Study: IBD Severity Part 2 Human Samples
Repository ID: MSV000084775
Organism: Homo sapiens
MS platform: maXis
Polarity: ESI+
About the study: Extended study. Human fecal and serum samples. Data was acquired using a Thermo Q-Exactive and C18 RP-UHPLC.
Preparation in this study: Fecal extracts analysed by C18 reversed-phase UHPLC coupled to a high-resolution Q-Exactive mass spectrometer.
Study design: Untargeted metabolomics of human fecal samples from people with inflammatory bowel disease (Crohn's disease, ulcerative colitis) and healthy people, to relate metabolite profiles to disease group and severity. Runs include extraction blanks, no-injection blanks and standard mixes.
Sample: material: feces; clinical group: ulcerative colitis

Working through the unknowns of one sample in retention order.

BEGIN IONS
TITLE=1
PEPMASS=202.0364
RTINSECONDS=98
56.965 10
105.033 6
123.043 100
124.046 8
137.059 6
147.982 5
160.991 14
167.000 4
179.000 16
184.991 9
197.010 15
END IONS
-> Ranked ion formulas (unconfirmed): C7H9ClN3O2+ 0.09. Low-mass fragments fit 123.043 C7H7O2+.

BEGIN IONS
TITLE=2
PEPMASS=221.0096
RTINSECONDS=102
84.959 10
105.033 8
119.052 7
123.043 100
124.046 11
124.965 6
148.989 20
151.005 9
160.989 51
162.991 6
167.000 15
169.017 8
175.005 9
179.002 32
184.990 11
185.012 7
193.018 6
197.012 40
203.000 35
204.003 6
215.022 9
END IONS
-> C7H9O6S+; most likely C7H8O6S as [M+H]+. No structure assigned. (p = 0.73).
Peak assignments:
- m/z 105.033 C7H5O+ (loss of H4O5S)
- m/z 123.043 C7H7O2+ (loss of H2O4S)
- m/z 148.989 C4H5O4S+ (loss of C3H4O2)
- m/z 151.005 C4H7O4S+ (loss of C3H2O2)
- m/z 160.989 C5H5O4S+ (loss of C2H4O2)
- m/z 167.000 C4H7O5S+ (loss of C3H2O)
- m/z 175.005 C6H7O4S+ (loss of CH2O2)
- m/z 203.000 C7H7O5S+ (loss of H2O)

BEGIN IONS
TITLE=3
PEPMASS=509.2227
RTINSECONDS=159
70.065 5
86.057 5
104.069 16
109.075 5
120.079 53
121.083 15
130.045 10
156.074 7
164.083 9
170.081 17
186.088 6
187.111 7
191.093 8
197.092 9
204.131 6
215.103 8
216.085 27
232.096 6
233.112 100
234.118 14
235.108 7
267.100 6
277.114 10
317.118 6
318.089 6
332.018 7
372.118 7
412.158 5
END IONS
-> Low-mass fragments fit 170.081 C8H12NO3+, 109.075 C6H9N2+, 104.069 C4H10NO2+, 70.065 C4H8N+.

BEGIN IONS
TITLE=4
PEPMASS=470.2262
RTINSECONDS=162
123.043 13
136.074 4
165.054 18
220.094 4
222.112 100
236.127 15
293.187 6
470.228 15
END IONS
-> Ranked ion formulas (unconfirmed): C20H37N3NaO6S+ 0.08. Low-mass fragments fit 123.043 C7H7O2+.

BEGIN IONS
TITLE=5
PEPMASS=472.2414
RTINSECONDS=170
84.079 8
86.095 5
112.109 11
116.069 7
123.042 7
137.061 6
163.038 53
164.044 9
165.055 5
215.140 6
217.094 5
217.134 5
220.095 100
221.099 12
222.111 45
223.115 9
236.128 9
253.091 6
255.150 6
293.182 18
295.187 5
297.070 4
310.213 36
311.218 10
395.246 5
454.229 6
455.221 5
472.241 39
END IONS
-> [M+H]+ of C25H33N3O6; best candidate, uncertain: O=C(C=Cc1ccc(O)c(O)c1)NCCCNCCCCNC(=O)CCc1ccc(O)c(O)c1. Class: Phenols. (p = 0.61).
Peak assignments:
- m/z 123.042 C7H7O2+
- m/z 163.038 C9H7O3+
- m/z 220.095 C12H14NO3+
- m/z 222.111 C12H16NO3+
- m/z 310.213 C21H28NO+ (loss of C4H6N2O5)
- m/z 454.229 C25H32N3O5+ (loss of H2O)
- m/z 472.241 precursor
Structure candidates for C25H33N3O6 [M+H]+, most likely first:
- O=C(C=Cc1ccc(O)c(O)c1)NCCCNCCCCNC(=O)CCc1ccc(O)c(O)c1 (61%)
- something else (39%)

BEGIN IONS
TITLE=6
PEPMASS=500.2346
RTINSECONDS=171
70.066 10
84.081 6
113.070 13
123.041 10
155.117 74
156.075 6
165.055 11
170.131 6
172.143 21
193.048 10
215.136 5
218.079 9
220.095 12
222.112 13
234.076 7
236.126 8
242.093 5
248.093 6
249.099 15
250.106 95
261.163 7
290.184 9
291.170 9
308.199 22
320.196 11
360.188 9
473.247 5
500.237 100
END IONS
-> C26H34N3O7+; most likely C26H33N3O7 as [M+H]+. No structure assigned. This scan alone may not settle the call. (p = 0.72).
Peak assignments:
- m/z 113.070 C5H9N2O+
- m/z 155.117 C8H15N2O+
- m/z 156.075 C6H10N3O2+
- m/z 172.143 C8H18N3O+
- m/z 193.048 C10H9O4+
- m/z 218.079 C12H12NO3+
- m/z 220.095 C12H14NO3+
- m/z 222.112 C12H16NO3+
- m/z 236.126 C13H18NO3+
- m/z 249.099 C13H15NO4+•
- m/z 250.106 C13H16NO4+
- m/z 261.163 C20H21+
- m/z 290.184 C16H24N3O2+
- m/z 308.199 C21H26NO+ (loss of C5H8N2O6)
- m/z 320.196 C19H28O4+•
- m/z 360.188 C19H26N3O4+ (loss of C7H8O3)
- m/z 500.237 precursor

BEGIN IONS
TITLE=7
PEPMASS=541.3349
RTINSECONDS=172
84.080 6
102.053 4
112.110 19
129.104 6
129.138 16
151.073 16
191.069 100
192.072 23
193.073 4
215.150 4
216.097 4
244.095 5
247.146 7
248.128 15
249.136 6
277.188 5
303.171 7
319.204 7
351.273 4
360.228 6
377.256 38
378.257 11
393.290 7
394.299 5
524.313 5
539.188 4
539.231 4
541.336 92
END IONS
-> C30H45N4O5+; most likely C30H44N4O5 as [M+H]+. No structure assigned. (p = 0.84).
Peak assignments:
- m/z 84.080 C5H10N+
- m/z 102.053 C4H8NO2+
- m/z 129.138 C7H17N2+
- m/z 151.073 C7H9N3O+•
- m/z 191.069 C11H11O3+
- m/z 216.097 C8H14N3O4+
- m/z 244.095 C14H14NO3+
- m/z 247.146 C19H19+
- m/z 249.136 C17H17N2+
- m/z 319.204 C23H27O+
- m/z 351.273 C19H35N4O2+ (loss of C11H10O3)
- m/z 377.256 C25H33N2O+ (loss of C5H12N2O4)
- m/z 541.336 precursor

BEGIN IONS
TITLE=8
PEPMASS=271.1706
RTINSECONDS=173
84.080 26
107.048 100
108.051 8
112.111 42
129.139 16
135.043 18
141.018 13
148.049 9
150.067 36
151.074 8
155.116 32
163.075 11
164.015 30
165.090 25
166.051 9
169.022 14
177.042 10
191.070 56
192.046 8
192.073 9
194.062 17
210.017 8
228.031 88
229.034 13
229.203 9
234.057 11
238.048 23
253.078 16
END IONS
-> No annotation.

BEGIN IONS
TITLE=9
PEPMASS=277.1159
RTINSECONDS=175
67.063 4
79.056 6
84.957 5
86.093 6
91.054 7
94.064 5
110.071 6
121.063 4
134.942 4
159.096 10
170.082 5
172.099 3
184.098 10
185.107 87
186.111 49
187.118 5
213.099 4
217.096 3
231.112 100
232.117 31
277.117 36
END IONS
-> C14H17N2O4+; most likely C14H16N2O4 as [M+H]+. No structure assigned. (p = 0.81).
Peak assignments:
- m/z 91.054 C7H7+ (loss of C7H10N2O4)
- m/z 94.064 C6H8N+ (loss of C8H9NO4)
- m/z 185.107 C12H13N2+ (loss of C2H4O4)
- m/z 231.112 C13H15N2O2+ (loss of CH2O2)
- m/z 277.117 precursor

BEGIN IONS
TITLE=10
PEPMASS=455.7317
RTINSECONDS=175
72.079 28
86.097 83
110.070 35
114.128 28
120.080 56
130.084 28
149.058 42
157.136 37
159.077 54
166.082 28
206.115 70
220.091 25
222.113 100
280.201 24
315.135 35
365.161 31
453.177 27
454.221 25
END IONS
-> Low-mass fragments fit 120.080 C8H10N+, 110.070 C5H8N3+. Commonly read as 120.080 (phenylalanine immonium), 110.070 (histidine immonium), though other structures fit.

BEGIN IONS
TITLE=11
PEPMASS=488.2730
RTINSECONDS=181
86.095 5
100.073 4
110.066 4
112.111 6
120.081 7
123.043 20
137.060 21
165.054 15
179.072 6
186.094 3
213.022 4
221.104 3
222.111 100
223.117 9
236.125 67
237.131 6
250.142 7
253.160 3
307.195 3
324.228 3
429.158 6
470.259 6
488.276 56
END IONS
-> Low-mass fragments fit 123.043 C7H7O2+, 112.111 C7H14N+, 86.095 C5H12N+.

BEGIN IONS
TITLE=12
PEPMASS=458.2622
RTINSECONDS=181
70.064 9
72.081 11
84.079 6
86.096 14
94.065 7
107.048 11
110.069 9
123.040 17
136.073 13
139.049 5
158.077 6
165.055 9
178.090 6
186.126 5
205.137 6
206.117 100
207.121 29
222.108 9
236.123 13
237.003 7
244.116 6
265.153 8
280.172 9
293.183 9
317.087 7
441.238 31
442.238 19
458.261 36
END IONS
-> C25H36N3O5+; most likely C25H35N3O5 as [M+H]+. No structure assigned. This scan alone may not settle the call. (p = 0.78).
Peak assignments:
- m/z 70.064 C4H8N+
- m/z 72.081 C4H10N+
- m/z 86.096 C5H12N+
- m/z 107.048 C7H7O+
- m/z 110.069 C5H8N3+
- m/z 123.040 C2H7N2O4+
- m/z 139.049 C6H7N2O2+
- m/z 186.126 C13H16N+
- m/z 206.117 C12H16NO2+
- m/z 236.123 C8H18N3O5+
- m/z 244.116 C11H18NO5+
- m/z 265.153 C14H21N2O3+ (loss of C11H15NO2)
- m/z 293.183 C16H25N2O3+ (loss of C9H11NO2)
- m/z 458.261 precursor

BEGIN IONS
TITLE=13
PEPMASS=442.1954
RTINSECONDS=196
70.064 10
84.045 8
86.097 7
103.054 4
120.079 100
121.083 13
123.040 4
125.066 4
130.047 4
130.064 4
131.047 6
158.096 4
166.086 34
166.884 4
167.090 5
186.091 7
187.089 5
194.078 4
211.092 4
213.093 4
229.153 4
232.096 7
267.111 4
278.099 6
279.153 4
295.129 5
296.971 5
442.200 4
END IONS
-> Low-mass fragments fit 120.079 C8H10N+, 70.064 C4H8N+. Commonly read as 120.079 (phenylalanine immonium), though other structures fit.

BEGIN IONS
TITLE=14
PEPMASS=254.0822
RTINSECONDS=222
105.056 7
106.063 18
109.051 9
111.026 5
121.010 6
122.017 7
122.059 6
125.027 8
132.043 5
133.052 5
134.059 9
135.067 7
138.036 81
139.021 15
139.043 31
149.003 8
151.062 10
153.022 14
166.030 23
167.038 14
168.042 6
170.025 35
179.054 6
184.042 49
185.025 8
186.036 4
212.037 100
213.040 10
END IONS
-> Ranked ion formulas (unconfirmed): C12H16NO3S+ 0.63. Top candidate: [M+H]+ of C12H15NO3S. If C12H16NO3S+: fragment formulas: 212.037 C9H10NO3S+, 186.036 C11H8NS+, 185.025 C8H9O3S+, 184.042 C8H10NO2S+, 170.025 C7H8NO2S+, 166.030 C8H8NOS+, 139.021 C7H7OS+, 138.036 C7H8NS+, 134.059 C8H8NO+, 132.043 C8H6NO+, 122.059 C7H8NO+, 121.010 C7H5S+, 111.026 C6H7S+, 106.063 C7H8N+. Losses from the precursor: C3H6 to 212.037.

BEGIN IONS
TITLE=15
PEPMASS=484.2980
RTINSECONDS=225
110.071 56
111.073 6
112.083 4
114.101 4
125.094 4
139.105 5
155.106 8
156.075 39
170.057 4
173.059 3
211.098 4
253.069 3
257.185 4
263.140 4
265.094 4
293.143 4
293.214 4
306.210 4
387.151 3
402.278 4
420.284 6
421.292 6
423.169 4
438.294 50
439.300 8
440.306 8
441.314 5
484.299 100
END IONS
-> Losses from the precursor: CH2O2 to 438.294. Low-mass fragments fit 156.075 C6H10N3O2+, 155.106 C9H15O2+.

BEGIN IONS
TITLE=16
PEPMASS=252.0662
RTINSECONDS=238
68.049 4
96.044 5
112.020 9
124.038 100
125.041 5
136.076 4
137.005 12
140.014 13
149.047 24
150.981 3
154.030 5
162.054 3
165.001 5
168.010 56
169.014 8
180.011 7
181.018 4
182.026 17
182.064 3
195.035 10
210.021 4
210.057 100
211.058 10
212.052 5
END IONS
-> Ranked ion formulas (unconfirmed): C12H14NO3S+ 0.19.

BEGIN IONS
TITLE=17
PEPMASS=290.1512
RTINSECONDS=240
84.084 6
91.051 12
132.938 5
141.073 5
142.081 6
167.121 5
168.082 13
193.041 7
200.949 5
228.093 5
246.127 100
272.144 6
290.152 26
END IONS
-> Ranked ion formulas (unconfirmed): C20H20NO+ 0.45.

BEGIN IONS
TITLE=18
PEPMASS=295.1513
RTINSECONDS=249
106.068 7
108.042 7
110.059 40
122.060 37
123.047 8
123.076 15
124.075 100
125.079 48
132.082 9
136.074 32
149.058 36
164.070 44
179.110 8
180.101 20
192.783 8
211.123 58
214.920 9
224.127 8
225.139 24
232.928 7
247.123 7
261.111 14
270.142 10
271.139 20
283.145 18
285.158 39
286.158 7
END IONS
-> Low-mass fragments fit 124.075 C7H10NO+, 110.059 C6H8NO+.

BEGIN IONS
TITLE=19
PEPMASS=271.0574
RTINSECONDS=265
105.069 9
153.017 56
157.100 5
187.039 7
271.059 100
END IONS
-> Ion formula probably C15H11O5+. (p = 0.84).
Peak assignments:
- m/z 153.017 C7H5O4+ (loss of C8H6O)
- m/z 271.059 precursor
